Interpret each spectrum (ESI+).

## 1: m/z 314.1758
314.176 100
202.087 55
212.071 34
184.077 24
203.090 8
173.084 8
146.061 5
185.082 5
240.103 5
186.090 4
Candidate ion formulas, none certain: C19H24NO3+ 0.89. If C19H24NO3+: fragments: 240.103 C15H14NO2+, 212.071 C13H10NO2+, 202.087 C12H12NO2+, 186.090 C12H12NO+, 184.077 C12H10NO+, 146.061 C9H8NO+. tR 627 s.

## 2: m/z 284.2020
284.201 100 C19H26NO+ precursor
173.084 43
184.076 9 C12H10NO+
174.088 9
186.091 8 C12H12NO+ (loss of C7H14)
198.091 8 C13H12NO+ (loss of C6H14)
144.081 7 C10H10N+
200.107 3 C13H14NO+ (loss of C6H12)
172.076 3 C11H10NO+
187.098 3
212.107 3 C14H14NO+ (loss of C5H12)
199.098 2
145.087 2
185.080 2
Tentatively 3-methyl-2-[(E)-non-2-enyl]-1H-quinolin-4-one, CCCCCCC=CCc1[nH]c2ccccc2c(=O)c1C (C19H25NO, [M+H]+). Class: Quinolines and derivatives. (p = 0.62). tR 675 s.
Possible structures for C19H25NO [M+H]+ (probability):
- 3-methyl-2-[(E)-non-2-enyl]-1H-quinolin-4-one, CCCCCCC=CCc1[nH]c2ccccc2c(=O)c1C 0.62
- 2-methyl-3-[(Z)-non-2-enyl]-1H-quinolin-4-one, CCCCCCC=CCc1c(C)[nH]c2ccccc2c1=O 0.06
- something else 0.32

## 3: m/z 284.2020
284.201 100 C19H26NO+ precursor
173.084 59
268.207 12
184.076 9 C12H10NO+
186.091 9 C12H12NO+ (loss of C7H14)
174.089 9
144.081 8 C10H10N+
198.092 7 C13H12NO+ (loss of C6H14)
200.107 4 C13H14NO+ (loss of C6H12)
172.076 4 C11H10NO+
199.098 3
187.098 3
212.107 3 C14H14NO+ (loss of C5H12)
117.070 2
185.081 2
Tentatively 3-methyl-2-[(E)-non-2-enyl]-1H-quinolin-4-one, CCCCCCC=CCc1[nH]c2ccccc2c(=O)c1C (C19H25NO, [M+H]+). Class: Quinolines and derivatives. (p = 0.61). tR 723 s.
Possible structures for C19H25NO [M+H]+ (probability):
- 3-methyl-2-[(E)-non-2-enyl]-1H-quinolin-4-one, CCCCCCC=CCc1[nH]c2ccccc2c(=O)c1C 0.61
- 2-methyl-3-[(Z)-non-2-enyl]-1H-quinolin-4-one, CCCCCCC=CCc1c(C)[nH]c2ccccc2c1=O 0.06
- something else 0.33

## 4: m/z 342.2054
342.204 100 C19H29NNaO3+ precursor
125.060 36 C7H9O2+
223.168 23
126.064 4
97.065 4 C6H9O+
Tentatively Phe-C10:0, CCCCCCCCCC(=O)NC(Cc1ccccc1)C(=O)O (C19H29NO3, [M+Na]+). (p = 0.62). tR 684 s.
Possible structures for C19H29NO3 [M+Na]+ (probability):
- Phe-C10:0, CCCCCCCCCC(=O)NC(Cc1ccccc1)C(=O)O 0.62
- something else 0.38

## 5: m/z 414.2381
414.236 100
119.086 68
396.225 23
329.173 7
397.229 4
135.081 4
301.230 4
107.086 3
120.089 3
Candidate ion formulas, none certain: C23H32N3O4+ 0.26; C21H33N3NaO4+ 0.17. Precursor loses H2O to 396.225. tR 651 s.

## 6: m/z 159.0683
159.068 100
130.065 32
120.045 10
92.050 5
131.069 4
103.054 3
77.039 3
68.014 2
Unassigned. tR 607 s.

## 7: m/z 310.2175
310.217 100 C21H28NO+ precursor
173.084 22
198.091 14 C13H12NO+
197.084 13
224.108 7 C15H14NO+ (loss of C6H14)
225.115 5
211.098 5
Likely formula C21H27NO ([M+H]+, ion C21H28NO+). (p = 0.78). tR 728 s.
Possible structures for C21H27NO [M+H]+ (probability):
- CCCCCCC=CC=CCc1[nH]c2ccccc2c(=O)c1C (in silico) 0.10
- CCCCCCCC=CC=Cc1cc(=O)c2ccccc2n1C (in silico) 0.07
- something else 0.83

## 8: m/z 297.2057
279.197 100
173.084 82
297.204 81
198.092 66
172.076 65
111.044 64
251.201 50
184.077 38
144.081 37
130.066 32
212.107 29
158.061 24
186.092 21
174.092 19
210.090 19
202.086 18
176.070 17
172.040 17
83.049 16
Precursor loses CH2O2 to 251.201. By mass alone: 130.066 C9H8N+. tR 687 s.

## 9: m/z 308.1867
120.045 100 C7H6NO+
138.055 40 C7H8NO2+
92.049 6 C6H6N+
97.066 5 C6H9O+
Likely formula C17H25NO4 ([M+H]+, ion C17H26NO4+). A better scan would help confirm this. (p = 0.88). tR 619 s.
Possible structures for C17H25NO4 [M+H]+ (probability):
- O=C(CCCCCCCCCO)Nc1ccccc1C(=O)O (in silico) 0.12
- something else 0.88

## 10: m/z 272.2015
272.201 100 C18H26NO+ precursor
159.068 25
172.076 11 C11H10NO+
270.185 8
173.082 4
160.072 4
186.091 2 C12H12NO+ (loss of C6H14)
184.075 2
185.082 1
[M+H]+ of C18H25NO; probably 2-Nonylquinolin-4(1h)-One, CCCCCCCCCc1cc(=O)c2ccccc2[nH]1 or a near isomer. Class: Quinolines and derivatives. (p = 0.83). tR 628 s.
Possible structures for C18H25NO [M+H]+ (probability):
- 2-Nonylquinolin-4(1h)-One, CCCCCCCCCc1cc(=O)c2ccccc2[nH]1 0.46
- 3-methyl-2-octyl-1H-quinolin-4-one, CCCCCCCCc1[nH]c2ccccc2c(=O)c1C 0.04
- something else 0.50

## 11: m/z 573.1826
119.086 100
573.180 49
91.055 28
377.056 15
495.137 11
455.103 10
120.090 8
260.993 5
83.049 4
Precursor loses C6H6 to 495.137. By mass alone: 119.086 C9H11+, 91.055 C7H7+. tR 624 s.

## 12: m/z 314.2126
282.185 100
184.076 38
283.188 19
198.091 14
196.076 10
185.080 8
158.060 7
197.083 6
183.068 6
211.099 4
Candidate ion formulas, none certain: C20H28NO2+ 0.71. If right, neutral C20H27NO2, [M+H]+. If C20H28NO2+: assigned ions: 282.185 C19H24NO+, 198.091 C13H12NO+, 184.076 C12H10NO+, 158.060 C10H8NO+. Precursor loses CH4O to 282.185. tR 644 s.

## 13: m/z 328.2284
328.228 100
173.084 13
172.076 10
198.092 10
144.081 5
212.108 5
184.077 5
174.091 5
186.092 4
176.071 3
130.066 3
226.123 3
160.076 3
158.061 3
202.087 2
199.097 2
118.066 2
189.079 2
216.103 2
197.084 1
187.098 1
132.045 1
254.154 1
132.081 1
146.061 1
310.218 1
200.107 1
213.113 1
Candidate ion formulas, none certain: C21H30NO2+ 0.89. If right, neutral C21H29NO2, [M+H]+. If C21H30NO2+: fragments: 310.218 C21H28NO+, 254.154 C17H20NO+, 226.123 C15H16NO+, 216.103 C13H14NO2+, 212.108 C14H14NO+, 202.087 C12H12NO2+, 200.107 C13H14NO+, 198.092 C13H12NO+, 186.092 C12H12NO+, 184.077 C12H10NO+, 176.071 C10H10NO2+, 174.091 C11H12NO+, 172.076 C11H10NO+, 160.076 C10H10NO+, 158.061 C10H8NO+, 146.061 C9H8NO+, 144.081 C10H10N+, 132.081 C9H10N+, 132.045 C8H6NO+, 130.066 C9H8N+, 118.066 C8H8N+. tR 748 s.

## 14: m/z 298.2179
189.079 100
173.083 79
298.217 76 C20H28NO+ precursor
198.091 38 C13H12NO+
172.076 38 C11H10NO+
184.077 19 C12H10NO+
Likely formula C20H27NO ([M+H]+, ion C20H28NO+). Class: Quinolines and derivatives. (p = 0.84). tR 753 s.
Possible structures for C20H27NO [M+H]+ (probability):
- 3-ethyl-2-non-1-enyl-1H-quinolin-4-one, CCCCCCCC=Cc1[nH]c2ccccc2c(=O)c1CC 0.10
- 2-[(E)-dec-1-enyl]-1-methylquinolin-4-one, CCCCCCCCC=Cc1cc(=O)c2ccccc2n1C 0.07
- 2-dec-2-enyl-3-methyl-1H-quinolin-4-one, CCCCCCCC=CCc1[nH]c2ccccc2c(=O)c1C (in silico) 0.05
- something else 0.78

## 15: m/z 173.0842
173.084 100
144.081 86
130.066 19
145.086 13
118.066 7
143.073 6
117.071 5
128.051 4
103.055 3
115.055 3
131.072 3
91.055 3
By mass alone: 144.081 C10H10N+, 130.066 C9H8N+, 118.066 C8H8N+, 117.071 C9H9+. tR 659 s.

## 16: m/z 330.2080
298.180 100 C19H24NO2+ (loss of CH4O)
196.076 23
210.091 22
299.184 18
184.076 15 C12H10NO+
200.071 11 C12H10NO2+
312.233 8
182.061 7
183.068 7
174.056 6 C10H8NO2+
197.081 6
143.085 6 C11H11+
104.050 6 C7H6N+
130.065 5 C9H8N+
330.209 5 C20H28NO3+ precursor
268.206 4 C19H26N+ (loss of CH2O3)
211.096 4
128.062 4
132.045 4
199.062 3
186.092 3
228.176 3
198.093 3
144.081 3
Best ion formula, uncertain: C20H28NO3+. (p = 0.70). tR 651 s.
Possible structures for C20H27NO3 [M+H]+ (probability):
- CCCCCCCCCc1[nH]c2ccccc2c(=O)c1C(=O)OC (in silico) 0.07
- CCCCCCCCCC(=O)c1c(C(=O)OC)[nH]c2ccccc12 (in silico) 0.05
- something else 0.88

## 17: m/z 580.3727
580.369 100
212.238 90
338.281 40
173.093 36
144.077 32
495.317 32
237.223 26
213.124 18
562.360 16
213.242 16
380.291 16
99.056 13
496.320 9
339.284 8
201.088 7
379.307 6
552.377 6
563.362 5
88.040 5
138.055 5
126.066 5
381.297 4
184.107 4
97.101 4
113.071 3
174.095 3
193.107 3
Candidate ion formulas, none certain: C29H50N5O7+ 0.18. Precursor loses H2O to 562.360. By mass alone: 99.056 C4H7N2O+, 88.040 C3H6NO2+. tR 698 s.

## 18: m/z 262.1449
120.045 100 C7H6NO+
125.096 39 C8H13O+
92.050 14 C6H6N+
121.047 8
126.100 4
97.101 3
Likely formula C15H19NO3 ([M+H]+, ion C15H20NO3+). Class: Benzene and substituted derivatives. (p = 0.86). tR 643 s.

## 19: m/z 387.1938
175.016 100
331.130 75 C17H19N2O5+ (loss of C4H8)
387.193 54 C21H27N2O5+ precursor
83.050 9 C5H7O+
275.067 9 C13H11N2O5+
332.134 8
176.019 7
227.046 5 C12H7N2O3+
71.050 4 C4H7O+
101.060 4
147.116 4
Best ion formula, uncertain: C21H27N2O5+. (p = 0.75). tR 600 s.

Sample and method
Sample origin: Burkholderia
Instrument: impact
Preparation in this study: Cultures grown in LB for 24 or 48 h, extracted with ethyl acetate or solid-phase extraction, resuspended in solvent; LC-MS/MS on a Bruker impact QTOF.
Sample: time: 48 h; medium: LB; strain: Burkholderia multivorans CF-1; extract: ethyl acetate
Study: Burkholderia trimethoprim LB
Keywords: Burkholderia, Trimethoprim
Repository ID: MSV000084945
